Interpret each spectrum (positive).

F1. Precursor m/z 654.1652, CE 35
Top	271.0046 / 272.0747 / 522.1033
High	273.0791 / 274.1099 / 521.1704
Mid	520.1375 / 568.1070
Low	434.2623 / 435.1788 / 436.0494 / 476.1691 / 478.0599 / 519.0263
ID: Ranked ion formulas (unconfirmed): C20H36N3O19S+, score 0.61. If right, neutral C20H35N3O19S, [M+H]+. Assuming C20H36N3O19S+: peaks explained: 568.1070 C19H26N3O15S+, 521.1704 C18H33O17+, 436.0494 C10H18N3O14S+, 435.1788 C18H31N2O8S+, 273.0791 C12H17O5S+, 272.0747 C15H14NO2S+, 271.0046 C5H7N2O11+. Retention time: 48.0 min.

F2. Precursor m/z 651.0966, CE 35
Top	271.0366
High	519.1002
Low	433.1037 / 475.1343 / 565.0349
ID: No annotation. The spectrum may be mixed. Retention time: 48.1 min.

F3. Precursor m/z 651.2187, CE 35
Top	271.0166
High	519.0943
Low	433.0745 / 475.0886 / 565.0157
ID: Ranked ion formulas (unconfirmed): C34H39N2O7S2+, score 0.08. The spectrum may be mixed. Retention time: 48.1 min.

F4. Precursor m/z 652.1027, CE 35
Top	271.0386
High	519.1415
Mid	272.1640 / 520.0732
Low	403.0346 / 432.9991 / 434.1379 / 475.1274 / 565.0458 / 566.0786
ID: Not annotated. The spectrum may be mixed. Retention time: 48.1 min.

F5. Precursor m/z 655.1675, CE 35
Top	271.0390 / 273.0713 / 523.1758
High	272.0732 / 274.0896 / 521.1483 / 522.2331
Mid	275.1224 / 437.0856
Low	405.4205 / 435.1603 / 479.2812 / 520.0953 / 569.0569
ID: Ranked ion formulas (unconfirmed): C36H28N2NaO9+, score 0.10. Retention time: 48.2 min.

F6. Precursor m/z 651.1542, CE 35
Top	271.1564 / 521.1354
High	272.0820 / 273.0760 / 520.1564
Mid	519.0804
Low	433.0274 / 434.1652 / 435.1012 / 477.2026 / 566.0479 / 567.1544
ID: Composition C29H31O17+; not identified further. A better scan would help confirm this. Retention time: 48.3 min.

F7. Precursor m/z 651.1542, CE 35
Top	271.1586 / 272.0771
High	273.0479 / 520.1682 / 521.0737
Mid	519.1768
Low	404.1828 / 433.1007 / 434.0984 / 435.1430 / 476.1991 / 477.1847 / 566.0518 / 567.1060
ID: Composition C29H31O17+; not identified further. A better scan would help confirm this. Some main peaks are unassigned, so the spectrum may be mixed. Retention time: 48.3 min.

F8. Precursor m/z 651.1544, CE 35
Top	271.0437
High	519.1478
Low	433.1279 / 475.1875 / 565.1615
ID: Composition C29H31O17+; not identified further. A better scan would help confirm this. Retention time: 48.4 min.
Peak formulas, by exact mass: 519.1478: C25H27O12+ loss of C4H4O5 | 433.1279: C25H21O7+ | 271.0437: C11H11O8+

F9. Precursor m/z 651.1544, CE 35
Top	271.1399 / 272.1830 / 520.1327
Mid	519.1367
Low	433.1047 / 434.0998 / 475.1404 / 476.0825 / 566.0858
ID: Composition C29H31O17+; not identified further. A better scan would help confirm this. Retention time: 48.4 min.

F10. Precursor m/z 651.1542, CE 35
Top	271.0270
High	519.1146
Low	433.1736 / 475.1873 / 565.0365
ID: Composition C29H31O17+; not identified further. A better scan would help confirm this. Retention time: 48.4 min.

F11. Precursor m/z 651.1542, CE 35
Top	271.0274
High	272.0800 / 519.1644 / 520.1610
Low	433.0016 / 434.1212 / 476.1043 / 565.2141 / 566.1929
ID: Composition C29H31O17+; not identified further. A better scan would help confirm this. Retention time: 48.4 min.

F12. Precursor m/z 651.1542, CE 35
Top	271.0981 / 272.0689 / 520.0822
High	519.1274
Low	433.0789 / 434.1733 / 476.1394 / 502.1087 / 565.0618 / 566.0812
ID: Composition C29H31O17+; not identified further. A better scan would help confirm this. Retention time: 48.5 min.

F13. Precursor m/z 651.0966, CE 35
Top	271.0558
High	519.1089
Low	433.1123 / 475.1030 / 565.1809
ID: No confident match or formula. The spectrum may be mixed. Retention time: 48.5 min.

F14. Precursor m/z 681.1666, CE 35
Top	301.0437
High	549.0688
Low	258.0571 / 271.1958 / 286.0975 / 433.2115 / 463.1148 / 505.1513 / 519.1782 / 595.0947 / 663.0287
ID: Ranked ion formulas (unconfirmed): C22H39N2O18P2+, score 0.19. Retention time: 48.6 min.

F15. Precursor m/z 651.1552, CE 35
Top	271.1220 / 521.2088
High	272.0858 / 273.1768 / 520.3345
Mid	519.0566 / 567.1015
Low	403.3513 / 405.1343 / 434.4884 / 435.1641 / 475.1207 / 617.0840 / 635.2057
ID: Ranked ion formulas (unconfirmed): C21H37N2O17P2+, score 0.15. Retention time: 48.7 min.

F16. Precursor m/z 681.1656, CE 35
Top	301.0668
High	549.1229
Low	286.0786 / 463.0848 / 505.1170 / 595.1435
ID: Ion formula probably C30H33O18+. Retention time: 49.0 min.

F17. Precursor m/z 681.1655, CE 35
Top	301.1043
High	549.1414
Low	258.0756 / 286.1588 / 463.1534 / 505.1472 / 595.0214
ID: Ion formula probably C30H33O18+. A better scan would help confirm this. Retention time: 49.0 min.

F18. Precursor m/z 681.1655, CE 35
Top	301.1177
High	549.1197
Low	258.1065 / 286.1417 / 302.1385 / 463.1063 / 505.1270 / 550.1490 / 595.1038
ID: Ion formula probably C30H33O18+. A better scan would help confirm this. Some main peaks are unassigned, so the spectrum may be mixed. Retention time: 49.0 min.

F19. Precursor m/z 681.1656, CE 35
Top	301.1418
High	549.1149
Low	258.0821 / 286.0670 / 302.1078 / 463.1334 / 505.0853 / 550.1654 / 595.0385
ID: Ion formula probably C30H33O18+. A better scan would help confirm this. Retention time: 49.0 min.

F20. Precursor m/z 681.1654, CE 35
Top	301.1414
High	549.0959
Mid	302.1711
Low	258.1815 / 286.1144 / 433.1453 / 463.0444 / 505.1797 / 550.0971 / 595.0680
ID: Ion formula probably C30H33O18+. A better scan would help confirm this. Retention time: 49.0 min.

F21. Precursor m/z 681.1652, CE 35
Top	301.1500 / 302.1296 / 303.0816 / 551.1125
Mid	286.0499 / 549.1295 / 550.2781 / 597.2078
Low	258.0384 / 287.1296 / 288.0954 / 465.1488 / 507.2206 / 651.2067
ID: Ion formula probably C30H33O18+. A better scan would help confirm this. Retention time: 49.1 min.

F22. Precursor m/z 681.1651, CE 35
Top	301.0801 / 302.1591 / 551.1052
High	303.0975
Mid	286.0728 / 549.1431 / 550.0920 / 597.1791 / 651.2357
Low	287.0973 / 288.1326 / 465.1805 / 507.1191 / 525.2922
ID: Ion formula probably C30H33O18+. A better scan would help confirm this. Some main peaks are unassigned, so the spectrum may be mixed. Retention time: 49.1 min.

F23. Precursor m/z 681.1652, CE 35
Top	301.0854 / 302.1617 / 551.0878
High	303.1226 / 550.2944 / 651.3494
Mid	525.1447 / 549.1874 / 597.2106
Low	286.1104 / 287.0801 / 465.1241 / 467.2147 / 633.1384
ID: Likely formula C30H32O18 ([M+H]+, ion C30H33O18+). A better scan would help confirm this. Retention time: 49.1 min.
Peak formulas, by exact mass: 551.0878: C20H23O18+ loss of C10H10 | 465.1241: C18H25O14+ | 303.1226: C17H19O5+ | 301.0854: C20H13O3+
Ranked candidates for C30H32O18 [M+H]+: Chrysoeriol 7-O-(6''-malonyl-apiosyl-glucoside), COc1cc(-c2cc(=O)c3c(O)cc(OC4OC(COC(=O)CC(=O)O)C(O)C(O)C4OC4OCC(O)(CO)C4O)cc3o2)ccc1O 0.10 | not listed 0.90

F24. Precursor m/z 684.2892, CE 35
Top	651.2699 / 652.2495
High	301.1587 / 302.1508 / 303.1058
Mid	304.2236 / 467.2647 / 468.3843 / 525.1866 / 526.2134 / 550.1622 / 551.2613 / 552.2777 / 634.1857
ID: Ranked ion formulas (unconfirmed): C36H43N3NaO9+, score 0.11. The spectrum may be mixed. Retention time: 49.2 min.

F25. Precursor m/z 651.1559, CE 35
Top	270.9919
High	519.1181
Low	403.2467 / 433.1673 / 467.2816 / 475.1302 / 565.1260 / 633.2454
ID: Ranked ion formulas (unconfirmed): C24H38NaO15P2+, score 0.12. Retention time: 49.2 min.

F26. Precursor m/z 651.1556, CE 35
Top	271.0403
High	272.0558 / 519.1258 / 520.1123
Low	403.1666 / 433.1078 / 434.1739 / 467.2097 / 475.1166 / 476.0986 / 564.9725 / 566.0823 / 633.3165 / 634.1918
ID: Ranked ion formulas (unconfirmed): C21H37N2O17P2+, score 0.26. Retention time: 49.3 min.

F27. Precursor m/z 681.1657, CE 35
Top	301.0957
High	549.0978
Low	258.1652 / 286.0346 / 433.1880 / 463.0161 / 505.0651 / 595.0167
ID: Ion formula probably C30H33O18+. A better scan would help confirm this. Some main peaks are unassigned, so the spectrum may be mixed. Retention time: 49.4 min.

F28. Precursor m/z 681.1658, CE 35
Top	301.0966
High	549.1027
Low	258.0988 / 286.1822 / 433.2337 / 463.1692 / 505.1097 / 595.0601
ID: Ion formula probably C30H33O18+. A better scan would help confirm this. Some main peaks are unassigned, so the spectrum may be mixed. Retention time: 49.4 min.

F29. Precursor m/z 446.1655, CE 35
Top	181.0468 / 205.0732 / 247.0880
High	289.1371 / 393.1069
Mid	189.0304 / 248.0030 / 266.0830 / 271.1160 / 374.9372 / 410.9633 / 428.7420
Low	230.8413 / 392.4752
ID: Ranked ion formulas (unconfirmed): C16H30N3NaO8P+, score 0.55. If right, neutral C16H30N3O8P, [M+Na]+. Retention time: 49.5 min.

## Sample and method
Listed for the study as a whole: Petroselinum crispum, blank sample
Acquired on: LTQ-FT (Thermo Fisher Scientific)
Sample metadata: organism: Petroselinum crispum; tissue: shoot; cultivar: Paramount
Project: LC-MS analysis of parsley
